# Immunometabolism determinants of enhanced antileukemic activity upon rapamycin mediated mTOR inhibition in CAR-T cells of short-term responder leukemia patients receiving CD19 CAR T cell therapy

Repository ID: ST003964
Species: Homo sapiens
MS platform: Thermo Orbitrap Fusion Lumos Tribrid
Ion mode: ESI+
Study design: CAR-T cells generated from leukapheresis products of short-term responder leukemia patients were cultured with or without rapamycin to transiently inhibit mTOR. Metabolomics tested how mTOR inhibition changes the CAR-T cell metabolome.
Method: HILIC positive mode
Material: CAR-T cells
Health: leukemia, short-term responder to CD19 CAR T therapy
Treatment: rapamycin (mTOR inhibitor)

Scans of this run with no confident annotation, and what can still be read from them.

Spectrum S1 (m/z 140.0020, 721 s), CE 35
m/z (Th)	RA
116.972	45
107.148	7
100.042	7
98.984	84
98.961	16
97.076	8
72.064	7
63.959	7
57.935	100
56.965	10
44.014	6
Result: Likely inorganic or metal-containing ion.

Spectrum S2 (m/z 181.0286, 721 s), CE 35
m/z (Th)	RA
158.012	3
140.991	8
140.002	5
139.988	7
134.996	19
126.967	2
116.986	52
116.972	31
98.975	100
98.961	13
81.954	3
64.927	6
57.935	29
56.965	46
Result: Likely inorganic or metal-containing ion.

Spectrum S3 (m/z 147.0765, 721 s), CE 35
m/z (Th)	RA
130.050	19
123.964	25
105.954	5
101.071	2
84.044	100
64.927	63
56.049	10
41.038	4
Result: Likely Glutamine, NC(=O)CCC(N)C(=O)O (C5H10N2O3, [M+H]+). Class: Carboxylic acids and derivatives.
Fragment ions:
- 130.050 C5H8NO3+ (NH3 lost)
- 84.044 C4H6NO+ (CH5NO2 lost)
- 56.049 C3H6N+ (C2H5NO3 lost)
- 41.038 C3H5+
Ranked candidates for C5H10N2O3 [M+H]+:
- Glutamine, NC(=O)CCC(N)C(=O)O (88%)
- something else (12%)

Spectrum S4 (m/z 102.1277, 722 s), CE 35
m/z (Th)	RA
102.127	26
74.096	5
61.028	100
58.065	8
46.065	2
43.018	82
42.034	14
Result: Composition C6H16N+; not identified further. Much of the strong signal is not assigned to this ion.

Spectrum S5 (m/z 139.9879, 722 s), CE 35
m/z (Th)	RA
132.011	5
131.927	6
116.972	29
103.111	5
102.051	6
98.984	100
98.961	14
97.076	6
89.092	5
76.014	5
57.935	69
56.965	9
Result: Likely inorganic or metal-containing ion. The spectrum may be mixed.

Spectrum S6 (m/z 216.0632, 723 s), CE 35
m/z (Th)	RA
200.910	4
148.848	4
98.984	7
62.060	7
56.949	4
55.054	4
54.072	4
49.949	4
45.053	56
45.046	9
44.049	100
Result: Likely glycerol-3-phosphoethanolamine, NCCOP(=O)(O)OCC(O)CO (C5H14NO6P, [M+H]+). Class: Glycerophospholipids.
Fragment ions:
- 98.984 H4O4P+
- 62.060 C2H8NO+
- 44.049 C2H6N+
Ranked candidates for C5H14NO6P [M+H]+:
- glycerol-3-phosphoethanolamine, NCCOP(=O)(O)OCC(O)CO (75%)
- something else (25%)

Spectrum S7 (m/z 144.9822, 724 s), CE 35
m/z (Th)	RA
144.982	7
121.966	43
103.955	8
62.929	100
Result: Likely inorganic or metal-containing ion.

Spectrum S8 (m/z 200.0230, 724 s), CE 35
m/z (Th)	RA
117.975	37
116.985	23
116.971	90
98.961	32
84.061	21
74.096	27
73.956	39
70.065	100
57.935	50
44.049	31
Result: Likely inorganic or metal-containing ion.
